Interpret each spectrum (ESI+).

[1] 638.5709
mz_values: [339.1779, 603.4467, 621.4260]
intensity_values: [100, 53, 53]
Tentative composition C39H76NO5+. Some main peaks are unassigned, so the spectrum may be mixed. Elutes at 23.2 min.

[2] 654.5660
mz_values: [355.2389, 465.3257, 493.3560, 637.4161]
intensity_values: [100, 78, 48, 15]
Ion formula C39H76NO6+; adduct and structure open. This scan alone may not settle the call. Some main peaks are unassigned, so the spectrum may be mixed. Elutes at 23.4 min.

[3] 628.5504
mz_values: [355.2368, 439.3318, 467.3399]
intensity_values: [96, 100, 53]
Ion formula C37H74NO6+; adduct and structure open. This scan alone may not settle the call. Some main peaks are unassigned, so the spectrum may be mixed. Elutes at 23.4 min.

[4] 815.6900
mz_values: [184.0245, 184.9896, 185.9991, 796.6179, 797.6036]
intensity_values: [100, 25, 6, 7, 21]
Tentative composition C47H94N2O6P+. The selected precursor is its M+2 isotope peak. Elutes at 23.1 min.

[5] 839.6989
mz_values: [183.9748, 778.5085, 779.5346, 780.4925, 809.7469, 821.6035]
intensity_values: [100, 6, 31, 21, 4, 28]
Tentative composition C49H96N2O6P+. This scan alone may not settle the call. Elutes at 23.4 min.

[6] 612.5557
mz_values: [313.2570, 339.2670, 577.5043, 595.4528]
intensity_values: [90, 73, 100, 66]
Tentative composition C37H74NO5+. This scan alone may not settle the call. Some main peaks are unassigned, so the spectrum may be mixed. Elutes at 23.2 min.

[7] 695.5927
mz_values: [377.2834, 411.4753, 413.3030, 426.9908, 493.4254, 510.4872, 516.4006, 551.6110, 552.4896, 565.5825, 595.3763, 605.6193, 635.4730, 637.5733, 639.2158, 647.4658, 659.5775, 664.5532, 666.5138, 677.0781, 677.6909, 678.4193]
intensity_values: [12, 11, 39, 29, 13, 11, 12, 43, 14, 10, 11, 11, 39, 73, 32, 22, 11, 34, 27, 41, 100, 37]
Ion formula C41H79N2O6+; adduct and structure open. Another ion of the same compound would help confirm this. Elutes at 23.5 min.

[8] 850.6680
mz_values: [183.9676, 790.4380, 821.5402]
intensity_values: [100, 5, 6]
Tentative composition C50H93NO7P+. This scan alone may not settle the call. Some main peaks are unassigned, so the spectrum may be mixed. Elutes at 23.1 min.

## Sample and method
Organism: Homo sapiens
Mass spectrometer: LTQ Velos ETD
Study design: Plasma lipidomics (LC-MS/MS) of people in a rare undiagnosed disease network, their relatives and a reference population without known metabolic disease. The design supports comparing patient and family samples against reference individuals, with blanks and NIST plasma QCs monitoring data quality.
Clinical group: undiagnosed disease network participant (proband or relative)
Material: blood plasma
Method: LC-MS/MS lipidomics positive mode
Title: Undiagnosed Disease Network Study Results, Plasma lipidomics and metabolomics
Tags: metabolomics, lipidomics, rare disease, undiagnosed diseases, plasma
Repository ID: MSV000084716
